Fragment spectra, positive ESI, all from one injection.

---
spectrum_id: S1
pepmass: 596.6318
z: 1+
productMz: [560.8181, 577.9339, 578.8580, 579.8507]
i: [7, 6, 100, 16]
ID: Tentative composition C39H82NO2+. This scan alone may not settle the call. RT = 3617 s

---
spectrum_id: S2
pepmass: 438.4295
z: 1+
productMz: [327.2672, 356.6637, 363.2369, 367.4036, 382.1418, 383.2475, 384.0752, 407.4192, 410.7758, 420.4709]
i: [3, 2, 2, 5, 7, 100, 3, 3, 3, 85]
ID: Tentative composition C28H56NO2+. This scan alone may not settle the call. Much of the strong signal is not assigned to this ion. RT = 3614 s

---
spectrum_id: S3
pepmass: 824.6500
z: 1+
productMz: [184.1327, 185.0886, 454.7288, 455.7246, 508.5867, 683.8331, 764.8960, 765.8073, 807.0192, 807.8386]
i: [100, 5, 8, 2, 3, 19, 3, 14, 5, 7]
ann: ["C10H18NO2+", null, null, null, null, null, null, null, null, null]
ID: Ion C48H91NO7P+, likely [M+H]+ of C48H90NO7P; structure open. This scan alone may not settle the call. RT = 3631 s

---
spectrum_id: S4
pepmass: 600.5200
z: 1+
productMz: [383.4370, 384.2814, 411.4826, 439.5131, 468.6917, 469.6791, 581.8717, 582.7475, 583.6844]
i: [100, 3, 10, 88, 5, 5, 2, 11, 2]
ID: The ion is C35H70NO6+. This scan alone may not settle the call. RT = 3634 s

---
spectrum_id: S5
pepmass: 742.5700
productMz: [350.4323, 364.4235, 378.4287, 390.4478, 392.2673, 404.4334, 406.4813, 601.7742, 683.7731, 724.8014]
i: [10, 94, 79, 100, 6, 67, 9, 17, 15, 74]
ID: The ion is C42H81NO7P+. This scan alone may not settle the call. Much of the strong signal is not assigned to this ion. RT = 3625 s

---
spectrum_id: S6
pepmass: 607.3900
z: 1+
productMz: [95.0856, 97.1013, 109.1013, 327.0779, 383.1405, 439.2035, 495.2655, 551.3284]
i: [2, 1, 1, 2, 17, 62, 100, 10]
ann: [null, null, null, null, "C22H24O4P+", "C26H32O4P+ (loss of C12H24)", "C30H40O4P+ (loss of C8H16)", "C34H48O4P+ (loss of C4H8)"]
ID: Ion C38H56O4P+, likely [M+H]+ of C38H55O4P; structure open. Class: Organic phosphoric acids and derivatives. RT = 3564 s.
Ranked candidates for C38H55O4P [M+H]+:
CC(C)(C)c1ccc(OP(=O)(Oc2ccc(C(C)(C)C)cc2C(C)(C)C)Oc2ccc(C(C)(C)C)cc2C(C)(C)C)cc1 (in silico) 0.16
(2-tert-butylphenyl) bis(2,4-ditert-butylphenyl) phosphate, CC(C)(C)c1ccc(OP(=O)(Oc2ccccc2C(C)(C)C)Oc2ccc(C(C)(C)C)cc2C(C)(C)C)c(C(C)(C)C)c1 0.04
not listed 0.80

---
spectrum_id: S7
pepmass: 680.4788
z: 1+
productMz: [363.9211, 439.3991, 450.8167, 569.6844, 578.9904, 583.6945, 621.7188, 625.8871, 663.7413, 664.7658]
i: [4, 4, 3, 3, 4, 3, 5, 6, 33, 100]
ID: Tentative composition C42H67NO4P+. Another ion of the same compound would help confirm this. Much of the strong signal is not assigned to this ion. RT = 3564 s

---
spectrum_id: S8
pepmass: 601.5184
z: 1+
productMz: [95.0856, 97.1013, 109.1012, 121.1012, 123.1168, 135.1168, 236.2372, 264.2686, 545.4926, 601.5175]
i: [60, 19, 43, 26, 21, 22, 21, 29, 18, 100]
ann: ["C7H11+", "C7H13+", "C8H13+", "C9H13+", "C9H15+", "C10H15+", null, null, "C36H65O3+ (loss of C3H4O)", "C39H69O4+ (precursor)"]
ID: Ion C39H69O4+, likely [M+H-H2O]+ of C39H70O5; structure open. RT = 3629 s

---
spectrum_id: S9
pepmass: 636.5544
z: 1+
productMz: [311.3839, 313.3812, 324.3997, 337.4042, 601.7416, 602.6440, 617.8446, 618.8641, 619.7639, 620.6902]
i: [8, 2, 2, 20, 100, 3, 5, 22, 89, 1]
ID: The ion is C39H74NO5+. This scan alone may not settle the call. Much of the strong signal is not assigned to this ion. RT = 3624 s

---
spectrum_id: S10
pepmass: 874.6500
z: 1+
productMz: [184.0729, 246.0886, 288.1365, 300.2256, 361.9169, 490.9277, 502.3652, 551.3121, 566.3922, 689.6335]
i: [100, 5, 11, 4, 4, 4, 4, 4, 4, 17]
ann: ["C5H15NO4P+", "C10H17NO4P+", null, null, null, null, null, null, null, null]
ID: Ion C48H93NO10P+, likely [M+H]+ of C48H92NO10P; structure open. Class: Glycerophospholipids. RT = 3658 s

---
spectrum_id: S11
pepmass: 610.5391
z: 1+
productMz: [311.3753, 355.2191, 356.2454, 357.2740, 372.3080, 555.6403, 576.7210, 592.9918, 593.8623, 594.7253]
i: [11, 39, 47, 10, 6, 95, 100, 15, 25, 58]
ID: Likely siloxane background ion. This scan alone may not settle the call. RT = 3612 s

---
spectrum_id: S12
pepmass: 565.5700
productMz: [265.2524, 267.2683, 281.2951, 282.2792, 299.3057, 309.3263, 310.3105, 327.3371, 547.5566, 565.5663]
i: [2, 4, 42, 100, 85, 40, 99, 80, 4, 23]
ann: [null, "C18H35O+", "C18H37N2+", "C18H36NO+", "C18H39N2O+", "C20H41N2+", "C20H40NO+", "C20H43N2O+", null, "C36H73N2O2+ (precursor)"]
ID: [M+H]+ of C36H72N2O2; probably N-[2-(hexadecanoylamino)ethyl]octadecanamide, CCCCCCCCCCCCCCCCCC(=O)NCCNC(=O)CCCCCCCCCCCCCCC or a near isomer. Class: Fatty Acyls. RT = 3657 s.
Ranked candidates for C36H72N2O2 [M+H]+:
N-[2-(hexadecanoylamino)ethyl]octadecanamide, CCCCCCCCCCCCCCCCCC(=O)NCCNC(=O)CCCCCCCCCCCCCCC 0.73
not listed 0.27

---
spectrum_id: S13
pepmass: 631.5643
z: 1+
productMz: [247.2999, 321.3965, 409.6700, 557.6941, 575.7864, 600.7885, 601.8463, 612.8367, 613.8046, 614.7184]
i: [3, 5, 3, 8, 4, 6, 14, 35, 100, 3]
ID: Tentative composition C41H75O4+. This scan alone may not settle the call. Much of the strong signal is not assigned to this ion. RT = 3594 s

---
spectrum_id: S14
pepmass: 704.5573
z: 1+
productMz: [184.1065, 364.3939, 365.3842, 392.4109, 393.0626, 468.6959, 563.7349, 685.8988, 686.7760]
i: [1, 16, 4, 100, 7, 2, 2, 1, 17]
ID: Tentative composition C39H79NO7P+. This scan alone may not settle the call. RT = 3654 s

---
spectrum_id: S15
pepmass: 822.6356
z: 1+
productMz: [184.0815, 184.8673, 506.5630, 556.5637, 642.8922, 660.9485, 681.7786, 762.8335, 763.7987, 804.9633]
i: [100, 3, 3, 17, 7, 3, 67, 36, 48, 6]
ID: Tentative composition C48H89NO7P+. Much of the strong signal is not assigned to this ion. RT = 3621 s

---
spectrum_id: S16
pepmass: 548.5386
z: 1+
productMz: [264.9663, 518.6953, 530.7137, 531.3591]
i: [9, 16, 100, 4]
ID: The ion is C36H70NO2+. This scan alone may not settle the call. Much of the strong signal is not assigned to this ion. RT = 3573 s

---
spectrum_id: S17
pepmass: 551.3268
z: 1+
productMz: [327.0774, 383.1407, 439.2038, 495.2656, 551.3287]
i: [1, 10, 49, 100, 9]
ann: [null, "C22H24O4P+ (loss of C12H24)", "C26H32O4P+ (loss of C8H16)", "C30H40O4P+ (loss of C4H8)", "C34H48O4P+ (precursor)"]
ID: Ion C34H48O4P+, likely [M+H]+ of C34H47O4P; structure open. RT = 3567 s.
Ranked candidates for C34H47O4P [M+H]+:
bis(2,4-ditert-butylphenyl) phenyl phosphate, CC(C)(C)c1ccc(OP(=O)(Oc2ccccc2)Oc2ccc(C(C)(C)C)cc2C(C)(C)C)c(C(C)(C)C)c1 0.28
CC(C)(C)c1ccc(OP(=O)(Oc2ccc(C(C)(C)C)cc2)Oc2ccc(C(C)(C)C)cc2C(C)(C)C)cc1 (in silico) 0.03
not listed 0.69

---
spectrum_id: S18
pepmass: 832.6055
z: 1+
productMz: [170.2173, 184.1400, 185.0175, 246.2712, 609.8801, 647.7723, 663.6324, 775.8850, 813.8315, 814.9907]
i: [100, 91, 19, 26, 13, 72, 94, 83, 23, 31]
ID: Tentative composition C45H87NO10P+. This scan alone may not settle the call. Much of the strong signal is not assigned to this ion. RT = 3584 s

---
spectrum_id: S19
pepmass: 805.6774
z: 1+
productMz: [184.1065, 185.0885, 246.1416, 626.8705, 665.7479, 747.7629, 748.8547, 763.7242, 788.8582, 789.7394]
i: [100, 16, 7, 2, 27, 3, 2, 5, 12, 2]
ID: Tentative composition C45H94N2O7P+. This scan alone may not settle the call. Much of the strong signal is not assigned to this ion. RT = 3603 s

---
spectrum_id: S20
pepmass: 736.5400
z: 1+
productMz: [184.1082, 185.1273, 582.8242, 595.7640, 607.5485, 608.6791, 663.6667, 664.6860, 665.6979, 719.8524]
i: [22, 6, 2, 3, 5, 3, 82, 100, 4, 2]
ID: Tentative composition C51H71NNaO+. This scan alone may not settle the call. Much of the strong signal is not assigned to this ion. RT = 3583 s

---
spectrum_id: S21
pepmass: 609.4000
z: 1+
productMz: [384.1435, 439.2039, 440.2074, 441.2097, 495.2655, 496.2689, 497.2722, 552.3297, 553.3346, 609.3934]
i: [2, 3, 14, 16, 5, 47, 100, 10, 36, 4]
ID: Tentative composition C38H56O4P+. The selected precursor is its M+2 isotope peak. RT = 3572 s

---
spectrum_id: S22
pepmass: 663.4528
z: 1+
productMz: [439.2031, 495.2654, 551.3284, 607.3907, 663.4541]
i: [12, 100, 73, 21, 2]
ann: ["C26H32O4P+", "C30H40O4P+ (loss of C12H24)", "C34H48O4P+ (loss of C8H16)", "C38H56O4P+ (loss of C4H8)", "C42H64O4P+ (precursor)"]
ID: Likely Tris(2,4-di-tert-butylphenyl)phosphate, CC(C)(C)c1ccc(OP(=O)(Oc2ccc(C(C)(C)C)cc2C(C)(C)C)Oc2ccc(C(C)(C)C)cc2C(C)(C)C)c(C(C)(C)C)c1 (C42H63O4P, [M+H]+). Class: Organic phosphoric acids and derivatives. RT = 3620 s.
Ranked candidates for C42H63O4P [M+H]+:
Tris(2,4-di-tert-butylphenyl)phosphate, CC(C)(C)c1ccc(OP(=O)(Oc2ccc(C(C)(C)C)cc2C(C)(C)C)Oc2ccc(C(C)(C)C)cc2C(C)(C)C)c(C(C)(C)C)c1 0.80
tris(3,5-ditert-butylphenyl) phosphate, CC(C)(C)c1cc(OP(=O)(Oc2cc(C(C)(C)C)cc(C(C)(C)C)c2)Oc2cc(C(C)(C)C)cc(C(C)(C)C)c2)cc(C(C)(C)C)c1 0.04
not listed 0.16

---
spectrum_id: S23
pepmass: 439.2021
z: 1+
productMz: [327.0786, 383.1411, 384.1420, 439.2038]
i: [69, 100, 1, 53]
ann: ["C18H16O4P+ (loss of C8H16)", "C22H24O4P+ (loss of C4H8)", null, "C26H32O4P+ (precursor)"]
ID: Ion C26H32O4P+, likely [M+H]+ of C26H31O4P; structure open. RT = 3571 s.
Ranked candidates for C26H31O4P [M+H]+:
bis(4-tert-butylphenyl) phenyl phosphate, CC(C)(C)c1ccc(OP(=O)(Oc2ccccc2)Oc2ccc(C(C)(C)C)cc2)cc1 0.30
bis(2-tert-butylphenyl) phenyl phosphate, CC(C)(C)c1ccccc1OP(=O)(Oc1ccccc1)Oc1ccccc1C(C)(C)C 0.12
(2,4-ditert-butylphenyl) diphenyl phosphate, CC(C)(C)c1ccc(OP(=O)(Oc2ccccc2)Oc2ccccc2)c(C(C)(C)C)c1 0.03
not listed 0.55

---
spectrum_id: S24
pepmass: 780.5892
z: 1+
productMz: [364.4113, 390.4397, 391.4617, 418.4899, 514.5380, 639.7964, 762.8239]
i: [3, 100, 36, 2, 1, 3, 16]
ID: Tentative composition C45H83NO7P+. This scan alone may not settle the call. Much of the strong signal is not assigned to this ion. RT = 3636 s

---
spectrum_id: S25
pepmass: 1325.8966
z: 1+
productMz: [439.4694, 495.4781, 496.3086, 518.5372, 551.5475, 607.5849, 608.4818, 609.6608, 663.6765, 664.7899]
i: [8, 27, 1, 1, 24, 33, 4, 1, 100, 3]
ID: Tentative composition C84H127O8P2+. Another ion of the same compound would help confirm this. Much of the strong signal is not assigned to this ion. RT = 3568 s

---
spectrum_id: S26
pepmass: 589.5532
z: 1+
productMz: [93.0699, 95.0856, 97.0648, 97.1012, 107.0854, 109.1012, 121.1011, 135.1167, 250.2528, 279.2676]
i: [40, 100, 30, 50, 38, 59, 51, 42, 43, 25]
ann: ["C7H9+", "C7H11+", "C6H9O+", "C7H13+", "C8H11+", "C8H13+", "C9H13+", "C10H15+", null, "C19H35O+"]
ID: Ion C39H73O3+, likely [M+H]+ of C39H72O3; structure open. RT = 3667 s

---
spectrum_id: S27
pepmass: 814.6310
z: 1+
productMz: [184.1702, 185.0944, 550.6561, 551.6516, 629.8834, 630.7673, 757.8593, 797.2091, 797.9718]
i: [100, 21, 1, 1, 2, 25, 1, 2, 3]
ann: ["C11H22NO+", "C6H18O4P+", null, null, null, null, null, null, null]
ID: Tentatively the lipid PC 38:2 (C46H88NO8P, [M+H]+). This scan alone may not settle the call. RT = 3666 s

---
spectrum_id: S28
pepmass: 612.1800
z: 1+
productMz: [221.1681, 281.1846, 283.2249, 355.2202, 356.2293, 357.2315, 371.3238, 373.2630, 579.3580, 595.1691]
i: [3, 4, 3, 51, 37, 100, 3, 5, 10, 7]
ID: Likely siloxane background ion. This scan alone may not settle the call. RT = 3563 s

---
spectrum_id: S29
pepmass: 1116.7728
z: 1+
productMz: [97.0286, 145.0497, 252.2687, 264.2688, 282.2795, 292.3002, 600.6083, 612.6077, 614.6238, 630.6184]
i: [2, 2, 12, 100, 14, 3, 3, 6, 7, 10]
ann: [null, null, "C17H34N+", "C18H34N+", "C18H36NO+", null, null, null, "C42H80NO+", "C42H80NO2+"]
ID: Tentatively iGb3Cer d18:1/24:1, CCCCCCCCC=CCCCCCCCCCCCCCC(=O)NC(COC1OC(CO)C(OC2OC(CO)C(O)C(OC3OC(CO)C(O)C(O)C3O)C2O)C(O)C1O)C(O)C=CCCCCCCCCCCCCC or a related isomer (C60H111NO18, [M+H-H2O]+). Class: Sphingolipids. RT = 3588 s

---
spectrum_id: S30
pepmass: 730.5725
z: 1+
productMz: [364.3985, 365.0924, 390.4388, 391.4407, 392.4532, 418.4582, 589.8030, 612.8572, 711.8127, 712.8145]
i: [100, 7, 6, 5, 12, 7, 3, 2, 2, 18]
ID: Tentative composition C41H81NO7P+. This scan alone may not settle the call. Much of the strong signal is not assigned to this ion. RT = 3656 s

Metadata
Organism or sample type: Homo sapiens
MS platform: LTQ Orbitrap Velos
Preparation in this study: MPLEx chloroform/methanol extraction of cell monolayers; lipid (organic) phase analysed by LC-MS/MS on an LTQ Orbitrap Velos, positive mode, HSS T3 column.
Sample metadata: method: lipidomics LC-MS/MS positive mode, HSS T3 column, LTQ Orbitrap Velos; time: 48 h; material: primary human airway epithelial cells; treatment: icMERS-CoV infection
Study: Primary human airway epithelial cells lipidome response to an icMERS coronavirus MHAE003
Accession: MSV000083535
